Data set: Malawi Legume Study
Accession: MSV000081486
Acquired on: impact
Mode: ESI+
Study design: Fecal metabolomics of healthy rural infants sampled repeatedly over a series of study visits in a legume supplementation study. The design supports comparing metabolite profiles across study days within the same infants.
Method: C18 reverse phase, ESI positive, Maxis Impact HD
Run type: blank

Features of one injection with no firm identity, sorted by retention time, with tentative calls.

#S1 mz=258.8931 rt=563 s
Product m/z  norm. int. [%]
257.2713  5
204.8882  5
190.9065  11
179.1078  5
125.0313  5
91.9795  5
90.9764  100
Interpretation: Ion formula probably C4HClKN4OS2+. A better scan would help confirm this. Much of the strong signal is not assigned to this ion.

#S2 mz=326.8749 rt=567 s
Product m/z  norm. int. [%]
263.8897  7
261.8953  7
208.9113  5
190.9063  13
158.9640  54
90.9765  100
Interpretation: Reads as salt cluster ion (C2H6O6Cl2Na4K+).

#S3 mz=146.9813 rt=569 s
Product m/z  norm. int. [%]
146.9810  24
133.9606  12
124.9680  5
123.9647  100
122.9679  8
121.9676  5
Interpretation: Likely inorganic or metal-containing ion.

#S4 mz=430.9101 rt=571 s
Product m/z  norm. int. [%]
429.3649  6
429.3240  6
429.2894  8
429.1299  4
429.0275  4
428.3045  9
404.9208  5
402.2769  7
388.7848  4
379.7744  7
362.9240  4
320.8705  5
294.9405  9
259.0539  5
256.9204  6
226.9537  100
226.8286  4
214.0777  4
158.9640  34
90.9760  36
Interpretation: Likely inorganic or metal-containing ion. A better scan would help confirm this.

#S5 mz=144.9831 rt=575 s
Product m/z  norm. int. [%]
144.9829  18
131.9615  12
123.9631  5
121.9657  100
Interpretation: Ion formula probably C5H2N2NaS+. A better scan would help confirm this. Much of the strong signal is not assigned to this ion.

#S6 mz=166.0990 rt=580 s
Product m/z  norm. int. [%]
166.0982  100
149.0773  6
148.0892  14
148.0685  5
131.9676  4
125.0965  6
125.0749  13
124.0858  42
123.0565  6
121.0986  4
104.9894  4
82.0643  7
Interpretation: Ion formula probably C8H12N3O+. A better scan would help confirm this.
Fragment ions: 82.0643 C5H8N+ | 123.0565 C6H7N2O+ | 124.0858 C6H10N3+ | 166.0982 precursor

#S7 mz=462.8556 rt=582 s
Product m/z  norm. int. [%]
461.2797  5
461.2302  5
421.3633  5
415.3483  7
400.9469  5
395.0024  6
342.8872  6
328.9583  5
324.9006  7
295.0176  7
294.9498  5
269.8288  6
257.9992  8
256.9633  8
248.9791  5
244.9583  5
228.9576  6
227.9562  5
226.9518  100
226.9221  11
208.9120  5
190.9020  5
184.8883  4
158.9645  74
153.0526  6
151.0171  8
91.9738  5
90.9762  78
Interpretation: Likely inorganic or metal-containing ion.

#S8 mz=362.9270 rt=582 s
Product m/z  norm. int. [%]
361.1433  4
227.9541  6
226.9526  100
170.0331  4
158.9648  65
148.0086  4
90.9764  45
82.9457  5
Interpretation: Likely inorganic or metal-containing ion.

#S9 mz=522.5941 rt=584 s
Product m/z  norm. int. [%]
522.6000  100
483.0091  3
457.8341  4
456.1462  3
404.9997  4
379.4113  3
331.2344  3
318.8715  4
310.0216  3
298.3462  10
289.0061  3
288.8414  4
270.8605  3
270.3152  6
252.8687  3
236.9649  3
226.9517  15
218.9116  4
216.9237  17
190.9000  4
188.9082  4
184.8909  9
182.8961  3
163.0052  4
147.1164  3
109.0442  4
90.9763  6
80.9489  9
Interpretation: Ion formula probably C36H76N+. A better scan would help confirm this.

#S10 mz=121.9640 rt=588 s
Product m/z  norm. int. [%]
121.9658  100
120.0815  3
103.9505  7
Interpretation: Likely inorganic or metal-containing ion. A better scan would help confirm this.

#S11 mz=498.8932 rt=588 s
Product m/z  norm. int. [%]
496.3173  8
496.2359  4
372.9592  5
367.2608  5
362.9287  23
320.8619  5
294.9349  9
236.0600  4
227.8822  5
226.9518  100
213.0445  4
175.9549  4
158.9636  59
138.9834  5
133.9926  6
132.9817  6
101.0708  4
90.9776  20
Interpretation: Likely inorganic or metal-containing ion.

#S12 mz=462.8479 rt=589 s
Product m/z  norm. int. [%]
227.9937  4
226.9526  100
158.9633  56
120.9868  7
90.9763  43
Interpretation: Likely inorganic or metal-containing ion. A better scan would help confirm this.

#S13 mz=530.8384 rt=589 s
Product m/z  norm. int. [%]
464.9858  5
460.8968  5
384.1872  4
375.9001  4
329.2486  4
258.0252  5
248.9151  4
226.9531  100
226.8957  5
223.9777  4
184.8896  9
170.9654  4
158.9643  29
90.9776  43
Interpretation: Likely inorganic or metal-containing ion. A better scan would help confirm this.

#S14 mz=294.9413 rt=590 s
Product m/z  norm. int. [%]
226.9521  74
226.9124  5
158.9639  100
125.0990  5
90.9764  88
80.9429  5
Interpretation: Reads as salt cluster ion (C4O4F6Na3+).

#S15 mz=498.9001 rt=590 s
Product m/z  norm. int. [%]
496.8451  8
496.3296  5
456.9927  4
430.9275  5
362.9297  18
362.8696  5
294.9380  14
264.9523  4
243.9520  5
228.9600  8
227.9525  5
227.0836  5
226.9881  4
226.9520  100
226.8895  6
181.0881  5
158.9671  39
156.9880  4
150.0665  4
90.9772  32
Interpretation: Likely inorganic or metal-containing ion.
